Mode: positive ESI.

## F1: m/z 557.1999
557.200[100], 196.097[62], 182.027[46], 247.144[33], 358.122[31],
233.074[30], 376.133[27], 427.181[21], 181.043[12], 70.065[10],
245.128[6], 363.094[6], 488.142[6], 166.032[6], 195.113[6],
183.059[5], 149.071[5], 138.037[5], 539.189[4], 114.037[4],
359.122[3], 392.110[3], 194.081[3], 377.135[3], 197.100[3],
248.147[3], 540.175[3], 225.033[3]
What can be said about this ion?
Fragments with one fitting formula: 70.065 C4H8N+. Candidate ion formulas, none certain: C21H37N2O13S+ 0.18. Retention 3.5 min.

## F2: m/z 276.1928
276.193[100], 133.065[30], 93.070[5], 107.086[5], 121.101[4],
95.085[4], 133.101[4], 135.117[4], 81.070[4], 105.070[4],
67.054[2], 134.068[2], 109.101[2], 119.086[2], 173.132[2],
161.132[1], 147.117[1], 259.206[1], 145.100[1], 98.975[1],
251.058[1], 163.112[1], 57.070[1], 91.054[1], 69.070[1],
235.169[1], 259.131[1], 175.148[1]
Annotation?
Fragments with one fitting formula: 135.117 C10H15+, 121.101 C9H13+, 109.101 C8H13+, 107.086 C8H11+, 95.085 C7H11+, 93.070 C7H9+, 81.070 C6H9+, 67.054 C5H7+. Retention 3.7 min.

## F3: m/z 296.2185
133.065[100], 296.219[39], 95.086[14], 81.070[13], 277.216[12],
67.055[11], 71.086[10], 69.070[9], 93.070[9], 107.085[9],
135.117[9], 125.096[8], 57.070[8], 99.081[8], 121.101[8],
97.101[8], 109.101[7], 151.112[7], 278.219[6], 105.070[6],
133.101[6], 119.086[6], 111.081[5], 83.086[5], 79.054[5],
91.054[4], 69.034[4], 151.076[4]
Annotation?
Fragments with one fitting formula: 99.081 C6H11O+, 97.101 C7H13+, 95.086 C7H11+, 93.070 C7H9+, 81.070 C6H9+, 71.086 C5H11+, 69.070 C5H9+, 67.055 C5H7+, 57.070 C4H9+. Retention 3.7 min.

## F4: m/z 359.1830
359.183[100] [C19H28NaO5+ precursor], 95.086[23] [C7H11+], 81.070[17] [C6H9+], 123.081[8] [C8H11O+], 93.070[8] [C7H9+],
109.101[8] [C8H13+], 121.101[7] [C9H13+], 135.117[7] [C10H15+], 133.101[7] [C10H13+], 291.194[7],
67.055[7] [C5H7+], 191.068[6] [C9H12NaO3+ (C10H16O2 lost)], 107.049[6] [C7H7O+], 193.123[6] [C12H17O2+ (C7H11NaO3 lost)], 97.102[6] [C7H13+],
321.996[5], 171.138[5] [C10H19O2+ (C9H9NaO3 lost)], 149.133[5] [C11H17+], 161.096[5] [C11H13O+ (C8H15NaO4 lost)], 119.085[5] [C9H11+],
313.213[5], 125.097[5] [C8H13O+], 79.055[5] [C6H7+], 173.134[4], 64.062[4],
111.081[4] [C7H11O+]
Identity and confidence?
Tentative composition C19H28NaO5+. Estimated probability 0.56. Retention 3.7 min.

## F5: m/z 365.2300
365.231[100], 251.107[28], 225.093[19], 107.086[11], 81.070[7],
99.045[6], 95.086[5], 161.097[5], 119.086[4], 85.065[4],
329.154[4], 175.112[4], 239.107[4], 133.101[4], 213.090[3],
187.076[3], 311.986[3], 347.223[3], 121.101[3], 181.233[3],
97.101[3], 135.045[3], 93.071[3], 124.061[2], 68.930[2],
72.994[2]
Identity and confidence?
Tentative composition C21H33O5+. A better scan would help confirm this. Retention 3.7 min.

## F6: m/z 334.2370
334.237[100] [C20H32NO3+ precursor], 317.210[18] [C20H29O3+ (NH3 lost)], 81.070[10] [C6H9+], 107.086[8] [C8H11+], 109.101[7] [C8H13+],
95.086[7] [C7H11+], 93.070[6] [C7H9+], 79.055[6] [C6H7+], 271.166[6], 69.070[6] [C5H9+],
299.199[6] [C20H27O2+ (H2O + NH3 lost)], 193.124[6], 224.850[6], 290.185[5], 141.990[5],
163.111[5] [C11H15O+ (C9H17NO2 lost)], 199.112[5], 215.143[5] [C15H19O+ (C5H13NO2 lost)], 133.102[5] [C10H13+], 91.054[4] [C7H7+],
193.142[4], 68.987[4]
What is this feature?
Likely formula C20H28O3 ([M+NH4]+, ion C20H32NO3+). Estimated probability 0.70. Retention 3.8 min.

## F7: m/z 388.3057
115.087[100], 89.060[32], 70.066[32], 95.086[29] [C7H11+], 133.087[25],
331.132[14], 121.102[13] [C9H13+], 297.122[12], 109.102[12] [C8H13+], 116.090[11],
81.070[10] [C6H9+], 175.016[10], 57.070[9] [C4H9+], 107.086[9] [C8H11+], 101.071[8],
154.836[8], 133.102[8] [C10H13+], 109.065[7] [C7H9O+], 145.102[7] [C11H13+], 69.070[7] [C5H9+],
133.135[7], 121.065[7] [C8H9O+], 71.049[7] [C4H7O+], 178.939[6], 116.070[6],
61.997[5]
Annotation?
Composition C21H42NO5+; not identified further. A better scan would help confirm this. Estimated probability 0.92. Retention 3.8 min.

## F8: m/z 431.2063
119.086[100] [C9H11+], 135.080[38] [C9H11O+], 133.065[14] [C9H9O+], 107.086[9] [C8H11+], 69.034[7] [C4H5O+],
129.055[4] [C6H9O3+], 147.065[3], 111.044[3], 83.049[2], 281.138[2]
Which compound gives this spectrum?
Tentative composition C24H31O7+. Estimated probability 0.58. Retention 3.8 min.

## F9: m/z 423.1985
131.049[100] [C9H7O+], 423.202[46] [C20H32NaO8+ precursor], 103.054[7] [C8H7+], 132.052[4], 123.117[4],
95.085[3], 263.215[3], 80.948[3], 81.070[3], 63.913[2]
What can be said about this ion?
Likely formula C20H32O8 ([M+Na]+, ion C20H32NaO8+). This ion alone may not settle the call. Estimated probability 0.89. Retention 3.9 min.

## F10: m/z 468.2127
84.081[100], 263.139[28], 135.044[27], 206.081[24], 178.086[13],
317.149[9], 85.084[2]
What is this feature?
Fragments with one fitting formula: 84.081 C5H10N+. Candidate ion formulas, none certain: C25H30N3O6+ 0.38. Retention 4.0 min.

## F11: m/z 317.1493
84.081[100] [C5H10N+], 135.044[65] [C8H7O2+ (C9H14N2O2 lost)], 206.081[53] [C11H12NO3+ (C6H9NO lost)], 178.086[33] [C10H12NO2+ (C7H9NO2 lost)], 109.101[6] [C8H13+],
81.070[5] [C6H9+], 95.085[3], 271.205[3], 207.085[2], 299.200[2]
What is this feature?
Likely formula C17H20N2O4 ([M+H]+, ion C17H21N2O4+). Estimated probability 0.83. Retention 4.0 min.

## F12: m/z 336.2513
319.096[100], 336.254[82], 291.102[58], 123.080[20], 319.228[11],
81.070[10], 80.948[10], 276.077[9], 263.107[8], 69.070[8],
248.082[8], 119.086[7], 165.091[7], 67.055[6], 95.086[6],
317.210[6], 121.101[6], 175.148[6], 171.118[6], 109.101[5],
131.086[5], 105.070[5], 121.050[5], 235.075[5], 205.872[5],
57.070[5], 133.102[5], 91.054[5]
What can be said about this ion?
Tentative composition C20H34NO3+. A better scan would help confirm this. Retention 4.0 min.

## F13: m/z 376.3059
173.117[100] [C9H17O3+], 187.133[74] [C10H19O3+ (C10H23NO2 lost)], 71.049[60] [C4H7O+], 109.101[53] [C8H13+], 155.107[40] [C9H15O2+],
81.070[37] [C6H9+], 241.179[31], 177.128[25] [C12H17O+ (C8H25NO4 lost)], 125.096[25] [C8H13O+], 67.055[24] [C5H7+],
203.128[23] [C10H19O4+ (C10H23NO lost)], 99.081[23] [C6H11O+], 159.117[22] [C12H15+], 277.217[21] [C18H29O2+ (C2H13NO3 lost)], 97.101[19] [C7H13+],
71.086[18] [C5H11+], 155.143[16] [C10H19O+], 135.117[16] [C10H15+], 95.086[15] [C7H11+], 107.086[15] [C8H11+],
93.070[13] [C7H9+], 151.112[13] [C10H15O+], 149.133[12] [C11H17+], 83.086[10] [C6H11+], 291.232[10] [C19H31O2+ (CH11NO3 lost)],
135.081[9] [C9H11O+], 209.155[9], 85.065[8] [C5H9O+]
Which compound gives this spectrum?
Likely formula C20H38O5 ([M+NH4]+, ion C20H42NO5+). Class: Fatty Acyls. Estimated probability 0.90. Retention 4.0 min.

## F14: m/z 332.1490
149.060[100] [C9H9O2+ (C9H13NO3 lost)], 91.054[26] [C7H7+], 240.269[21], 95.085[17] [C7H11+], 81.070[14] [C6H9+],
109.101[14] [C8H13+], 57.070[13] [C4H9+], 279.232[8], 58.066[7], 80.948[6],
67.055[6] [C5H7+], 133.101[4] [C10H13+ (C8H9NO5 lost)], 93.070[4] [C7H9+], 135.117[4] [C10H15+ (C8H7NO5 lost)], 131.086[4] [C10H11+],
83.086[4] [C6H11+], 113.096[4] [C7H13O+], 105.033[4], 149.133[4], 289.180[4],
163.024[4], 95.865[4], 107.086[3], 200.809[3], 173.134[3],
123.117[3], 131.150[3], 147.116[3]
Which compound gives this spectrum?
Likely formula C18H18O5 ([M+NH4]+, ion C18H22NO5+). Estimated probability 0.90. Retention 4.1 min.
Possible structures for C18H18O5 [M+NH4]+ (probability): 29% Diethylene glycol dibenzoate, O=C(OCCOCCOC(=O)c1ccccc1)c1ccccc1; 4% 2-phenyl-2-[(2-phenyl-1,3-dioxolan-2-yl)oxy]-1,3-dioxolane, c1ccc(C2(OC3(c4ccccc4)OCCO3)OCCO2)cc1; 67% none of these

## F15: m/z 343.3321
193.123[100], 280.263[80] [C18H34NO+ (C2H9NO lost)], 109.101[64] [C8H13+], 95.085[52] [C7H11+], 81.070[42] [C6H9+],
121.102[41] [C9H13+], 263.238[40], 277.181[40], 107.086[38] [C8H11+], 89.060[38],
245.228[37], 137.060[36], 67.055[35] [C5H7+], 93.070[34] [C7H9+], 83.086[31] [C6H11+],
97.102[29] [C7H13+], 147.117[28] [C11H15+ (C9H28N2O2 lost)], 69.070[27] [C5H9+], 133.102[27] [C10H13+], 125.096[25] [C8H13O+],
291.195[24], 71.086[17] [C5H11+], 119.086[16] [C9H11+], 149.133[16] [C11H17+ (C9H26N2O2 lost)], 133.087[16],
327.203[14], 80.948[14], 135.117[12] [C10H15+]
Best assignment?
Tentative composition C20H43N2O2+. This ion alone may not settle the call. Estimated probability 0.67. Retention 4.1 min.

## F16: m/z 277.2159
165.055[100], 93.070[83] [C7H9+ (C11H20O2 lost)], 147.044[74], 277.215[73] [C18H29O2+ precursor], 121.101[70] [C9H13+ (C9H16O2 lost)],
57.070[66] [C4H9+], 135.117[63] [C10H15+ (C8H14O2 lost)], 107.086[53] [C8H11+ (C10H18O2 lost)], 79.054[49] [C6H7+ (C12H22O2 lost)], 221.118[45],
81.070[31] [C6H9+ (C12H20O2 lost)], 95.086[30] [C7H11+ (C11H18O2 lost)], 67.055[24] [C5H7+], 119.086[23] [C9H11+ (C9H18O2 lost)], 133.102[22] [C10H13+ (C8H16O2 lost)],
149.133[20] [C11H17+ (C7H12O2 lost)], 105.070[20] [C8H9+ (C10H20O2 lost)], 203.107[19], 91.054[18] [C7H7+ (C11H22O2 lost)], 69.070[18] [C5H9+],
185.133[18], 109.101[17] [C8H13+ (C10H16O2 lost)], 147.117[16] [C11H15+ (C7H14O2 lost)], 55.055[15] [C4H7+], 203.143[14] [C14H19O+ (C4H10O lost)],
131.086[14] [C10H11+ (C8H18O2 lost)], 157.102[13], 143.086[12] [C11H11+ (C7H18O2 lost)]
What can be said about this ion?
Composition C18H29O2+; not identified further. Estimated probability 1.00. Retention 4.1 min.

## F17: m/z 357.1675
357.168[100] [C19H26NaO5+ precursor], 95.086[6] [C7H11+], 121.101[4] [C9H13+], 107.086[4] [C8H11+], 142.159[4],
109.102[4] [C8H13+], 167.106[3] [C10H15O2+ (C9H11NaO3 lost)], 81.070[3] [C6H9+], 220.071[3] [C10H13NaO4+•], 105.033[3] [C7H5O+],
296.256[3], 93.070[3] [C7H9+], 67.055[3] [C5H7+], 167.144[2] [C11H19O+ (C8H7NaO4 lost)], 59.061[2],
91.054[2] [C7H7+], 321.975[2], 69.070[2] [C5H9+], 187.190[2], 241.120[2] [C14H18NaO2+ (C5H8O3 lost)],
71.086[1] [C5H11+], 55.019[1] [C3H3O+], 69.988[1], 60.963[1]
Identity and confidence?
Likely formula C19H26O5 ([M+Na]+, ion C19H26NaO5+). This ion alone may not settle the call. Estimated probability 0.84. Retention 4.1 min.

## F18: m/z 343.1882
343.188[100] [C21H27O4+ precursor], 280.263[51], 95.086[37] [C7H11+], 263.236[36], 245.226[33],
109.101[26] [C8H13+], 81.070[25] [C6H9+], 133.101[17] [C10H13+], 83.086[16] [C6H11+], 67.055[15] [C5H7+],
121.101[15] [C9H13+], 69.070[14] [C5H9+], 57.070[8] [C4H9+], 123.117[7] [C9H15+], 97.102[7] [C7H13+],
161.132[7] [C12H17+ (C9H10O4 lost)], 107.085[7] [C8H11+], 89.060[6], 135.117[6] [C10H15+], 80.948[6],
147.117[5] [C11H15+ (C10H12O4 lost)], 87.044[5] [C4H7O2+], 151.149[5], 137.133[5] [C10H17+], 119.086[5] [C9H11+],
95.048[4] [C6H7O+], 93.070[4] [C7H9+], 175.148[4] [C13H19+ (C8H8O4 lost)]
Identity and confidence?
Tentative composition C21H27O4+. A better scan would help confirm this. Estimated probability 0.85. Retention 4.2 min.

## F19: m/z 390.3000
149.023[100] [C8H5O3+], 390.298[96] [C24H40NO3+ precursor], 71.086[13] [C5H11+], 167.034[10], 57.070[8] [C4H9+],
333.201[7], 80.948[7], 95.086[2], 81.070[2]
Best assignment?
Tentative composition C24H40NO3+. Class: Benzene and substituted derivatives. Estimated probability 0.52. Retention 4.2 min.

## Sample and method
Source given for the study: environmental samples
Acquired on: Q Exactive
Preparation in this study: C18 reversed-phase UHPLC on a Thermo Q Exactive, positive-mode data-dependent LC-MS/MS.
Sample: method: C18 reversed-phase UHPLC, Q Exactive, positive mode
Data set: EMP 500 Metabolomics
Accession: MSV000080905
